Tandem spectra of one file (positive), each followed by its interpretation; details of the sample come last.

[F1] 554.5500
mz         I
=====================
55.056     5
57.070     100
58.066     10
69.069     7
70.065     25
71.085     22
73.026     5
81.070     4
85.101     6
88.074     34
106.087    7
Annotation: Ion formula probably C35H72NO3+. Estimated probability 0.88. RT 2.3 min.
Fragment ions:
  57.070 C4H9+
  69.069 C5H9+
  71.085 C5H11+
  81.070 C6H9+
  85.101 C6H13+

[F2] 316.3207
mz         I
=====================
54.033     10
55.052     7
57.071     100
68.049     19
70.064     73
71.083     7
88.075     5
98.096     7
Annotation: Tentatively 2-[2-hydroxyethyl(pentadecyl)amino]ethanol, CCCCCCCCCCCCCCCN(CCO)CCO or a related isomer (C19H41NO2, [M+H]+). Likely class: Organonitrogen compounds. Estimated probability 0.55. RT 2.3 min.
Candidates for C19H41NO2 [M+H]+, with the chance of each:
  0.55 2-[2-hydroxyethyl(pentadecyl)amino]ethanol, CCCCCCCCCCCCCCCN(CCO)CCO
  0.45 none of these
Fragment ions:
  54.033 C3H4N+
  57.071 C4H9+
  68.049 C4H6N+
  70.064 C4H8N+
  88.075 C4H10NO+
  98.096 C6H12N+

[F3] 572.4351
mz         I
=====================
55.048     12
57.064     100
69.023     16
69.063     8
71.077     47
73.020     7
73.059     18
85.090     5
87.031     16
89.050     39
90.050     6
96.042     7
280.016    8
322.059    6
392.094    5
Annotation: The ion is C28H62NO10+. This scan alone may not settle the call. Much of the strong signal is not assigned to this ion. RT 2.3 min.

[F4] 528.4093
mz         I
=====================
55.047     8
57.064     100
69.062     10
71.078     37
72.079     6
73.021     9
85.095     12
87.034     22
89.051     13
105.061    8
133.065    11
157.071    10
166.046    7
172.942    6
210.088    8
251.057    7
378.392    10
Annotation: Ion formula probably C26H58NO9+. This scan alone may not settle the call. Much of the strong signal is not assigned to this ion. RT 2.3 min.

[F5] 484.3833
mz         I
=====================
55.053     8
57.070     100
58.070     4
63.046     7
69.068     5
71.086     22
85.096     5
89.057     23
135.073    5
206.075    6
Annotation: Likely formula C24H50O8 ([M+NH4]+, ion C24H54NO8+). Likely class: Organooxygen compounds. This scan alone may not settle the call. Estimated probability 0.89. RT 2.3 min.
Candidates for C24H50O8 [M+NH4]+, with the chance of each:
  0.39 CCCCCCCCCCOCCOCCOCCOCCOCCOCCOCCO
  0.61 none of these
Fragment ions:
  55.053 C4H7+
  57.070 C4H9+
  71.086 C5H11+

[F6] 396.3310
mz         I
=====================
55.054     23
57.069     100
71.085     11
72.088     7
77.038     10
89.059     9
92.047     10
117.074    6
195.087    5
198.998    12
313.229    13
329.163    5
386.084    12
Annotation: Ion formula probably C20H46NO6+. Estimated probability 0.68. RT 2.3 min.
Candidates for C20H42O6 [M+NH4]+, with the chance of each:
  0.16 2-[2-[2-[2-(2-decoxyethoxy)ethoxy]ethoxy]ethoxy]ethanol, CCCCCCCCCCOCCOCCOCCOCCOCCO
  0.06 CCCCC(CC)CCCOCCOCCOCCOCCOCCO
  0.04 CCCCCCC(C)CCOCCOCCOCCOCCOCCO
  0.74 none of these
Fragment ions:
  55.054 C4H7+
  57.069 C4H9+
  71.085 C5H11+
  77.038 C6H5+
  89.059 C4H9O2+
  195.087 C7H15O6+

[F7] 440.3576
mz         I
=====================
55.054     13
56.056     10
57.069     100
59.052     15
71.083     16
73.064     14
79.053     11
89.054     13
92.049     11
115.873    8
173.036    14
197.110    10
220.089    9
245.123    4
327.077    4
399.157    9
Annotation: Tentatively CCCCCCCCCCOCCOCCOCCOCCOCCOCCO or a related isomer (C22H46O7, [M+NH4]+). This scan alone may not settle the call. Estimated probability 0.65. RT 2.3 min.
Candidates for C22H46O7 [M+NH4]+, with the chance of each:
  0.65 CCCCCCCCCCOCCOCCOCCOCCOCCOCCO
  0.35 none of these
Fragment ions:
  55.054 C4H7+
  57.069 C4H9+
  73.064 C4H9O+
  79.053 C6H7+

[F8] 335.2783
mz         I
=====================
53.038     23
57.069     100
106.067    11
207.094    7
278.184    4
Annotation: Likely formula C18H38O5 ([M+H]+, ion C18H39O5+). This scan alone may not settle the call. Estimated probability 0.92. RT 2.4 min.
Candidates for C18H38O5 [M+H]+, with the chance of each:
  0.42 2-[2-[2-(2-decoxyethoxy)ethoxy]ethoxy]ethanol, CCCCCCCCCCOCCOCCOCCOCCO
  0.05 2-[2-[2-[2-(3-methylnonoxy)ethoxy]ethoxy]ethoxy]ethanol, CCCCCCC(C)CCOCCOCCOCCOCCO
  0.53 none of these
Fragment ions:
  53.038 C4H5+
  57.069 C4H9+

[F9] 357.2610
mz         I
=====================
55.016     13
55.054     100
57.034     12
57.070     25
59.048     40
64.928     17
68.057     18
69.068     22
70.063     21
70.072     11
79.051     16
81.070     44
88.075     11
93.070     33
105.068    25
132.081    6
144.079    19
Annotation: The ion is C20H37O5+. This scan alone may not settle the call. Estimated probability 0.95. RT 2.4 min.
Candidates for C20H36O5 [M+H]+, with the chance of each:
  0.13 13,14-dihydro Prostaglandin E1, CCCCCC(O)CCC1C(O)CC(=O)C1CCCCCCC(=O)O
  0.87 none of these
Fragment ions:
  55.016 C3H3O+
  55.054 C4H7+
  57.034 C3H5O+
  57.070 C4H9+
  59.048 C3H7O+
  81.070 C6H9+
  93.070 C7H9+
  105.068 C8H9+

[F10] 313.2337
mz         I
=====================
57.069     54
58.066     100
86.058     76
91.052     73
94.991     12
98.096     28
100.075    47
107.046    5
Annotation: By mass alone: 98.096 C6H12N+, 58.066 C3H8N+, 57.069 C4H9+. RT 2.4 min.

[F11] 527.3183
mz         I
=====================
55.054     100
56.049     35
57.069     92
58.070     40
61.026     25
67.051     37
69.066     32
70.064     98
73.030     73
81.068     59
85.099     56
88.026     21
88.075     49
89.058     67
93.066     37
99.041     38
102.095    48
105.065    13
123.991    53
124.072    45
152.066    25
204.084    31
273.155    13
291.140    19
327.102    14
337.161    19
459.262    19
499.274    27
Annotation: By mass alone: 89.058 C4H9O2+, 88.075 C4H10NO+, 85.099 C6H13+, 70.064 C4H8N+, 57.069 C4H9+, 56.049 C3H6N+, 55.054 C4H7+. RT 2.4 min.

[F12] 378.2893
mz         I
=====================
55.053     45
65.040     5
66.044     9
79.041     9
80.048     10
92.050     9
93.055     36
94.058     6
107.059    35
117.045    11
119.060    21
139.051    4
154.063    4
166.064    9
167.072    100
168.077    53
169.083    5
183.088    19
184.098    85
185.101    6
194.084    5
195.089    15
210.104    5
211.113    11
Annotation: By mass alone: 92.050 C6H6N+, 65.040 C5H5+, 55.053 C4H7+. RT 2.4 min.

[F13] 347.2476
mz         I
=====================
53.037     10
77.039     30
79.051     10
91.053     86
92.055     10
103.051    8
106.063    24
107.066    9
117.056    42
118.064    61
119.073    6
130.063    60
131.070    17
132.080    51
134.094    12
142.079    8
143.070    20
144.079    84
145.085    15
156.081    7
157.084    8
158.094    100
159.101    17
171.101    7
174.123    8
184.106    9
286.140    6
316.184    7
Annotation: Ion formula probably C24H31N2+. Estimated probability 0.57. RT 2.5 min.
Candidates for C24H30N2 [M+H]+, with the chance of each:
  0.16 CC1=CC(C)(C)Nc2ccc(C3(C)CC(C)(C)Nc4ccccc43)cc21
  0.84 none of these
Fragment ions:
  53.037 C4H5+
  77.039 C6H5+
  91.053 C7H7+
  118.064 C8H8N+
  130.063 C9H8N+
  132.080 C9H10N+
  144.079 C10H10N+
  156.081 C11H10N+
  158.094 C11H12N+

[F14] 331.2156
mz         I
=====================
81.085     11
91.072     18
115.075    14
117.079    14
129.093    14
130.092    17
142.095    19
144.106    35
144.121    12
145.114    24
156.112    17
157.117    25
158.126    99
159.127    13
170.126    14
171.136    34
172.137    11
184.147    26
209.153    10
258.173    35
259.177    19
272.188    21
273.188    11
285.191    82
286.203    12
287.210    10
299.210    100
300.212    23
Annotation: The ion is C23H27N2+. This scan alone may not settle the call. Much of the strong signal is not assigned to this ion. RT 2.5 min.

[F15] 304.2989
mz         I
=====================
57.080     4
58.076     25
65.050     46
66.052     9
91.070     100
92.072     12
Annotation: The ion is C21H38N+. Much of the strong signal is not assigned to this ion. RT 2.5 min.

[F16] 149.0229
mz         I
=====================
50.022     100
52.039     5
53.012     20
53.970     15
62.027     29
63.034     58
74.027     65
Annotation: Ion formula probably C8H5O3+. Much of the strong signal is not assigned to this ion. RT 2.5 min.

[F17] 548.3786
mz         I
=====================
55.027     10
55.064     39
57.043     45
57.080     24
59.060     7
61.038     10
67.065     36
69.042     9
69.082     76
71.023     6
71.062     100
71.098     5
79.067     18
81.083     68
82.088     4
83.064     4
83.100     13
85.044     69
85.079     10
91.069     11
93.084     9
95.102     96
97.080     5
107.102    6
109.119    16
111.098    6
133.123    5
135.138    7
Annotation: Ion formula probably C28H54NO9+. This scan alone may not settle the call. Much of the strong signal is not assigned to this ion. RT 2.5 min.

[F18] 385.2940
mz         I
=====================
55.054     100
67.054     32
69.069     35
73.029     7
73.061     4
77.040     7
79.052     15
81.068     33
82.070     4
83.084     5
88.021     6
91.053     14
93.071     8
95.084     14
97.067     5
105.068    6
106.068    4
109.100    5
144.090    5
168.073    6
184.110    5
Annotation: Ion formula probably C22H41O5+. Estimated probability 0.64. RT 2.6 min.
Fragment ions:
  55.054 C4H7+
  67.054 C5H7+
  69.069 C5H9+
  73.029 C3H5O2+
  79.052 C6H7+
  81.068 C6H9+
  83.084 C6H11+
  91.053 C7H7+
  95.084 C7H11+
  109.100 C8H13+

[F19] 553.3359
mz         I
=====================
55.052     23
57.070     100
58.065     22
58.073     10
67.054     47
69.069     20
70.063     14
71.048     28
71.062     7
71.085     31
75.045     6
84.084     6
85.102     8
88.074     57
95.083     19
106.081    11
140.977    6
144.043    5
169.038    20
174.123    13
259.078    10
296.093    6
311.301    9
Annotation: By mass alone: 88.074 C4H10NO+, 85.102 C6H13+, 75.045 C3H7O2+, 71.085 C5H11+, 71.062 C3H7N2+, 70.063 C4H8N+, 69.069 C5H9+, 58.065 C3H8N+, 57.070 C4H9+. RT 2.6 min.

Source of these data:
Source: Antarctic bacteria
Mass spectrometer: Agilent QTOF
Medium: ES
Dataset: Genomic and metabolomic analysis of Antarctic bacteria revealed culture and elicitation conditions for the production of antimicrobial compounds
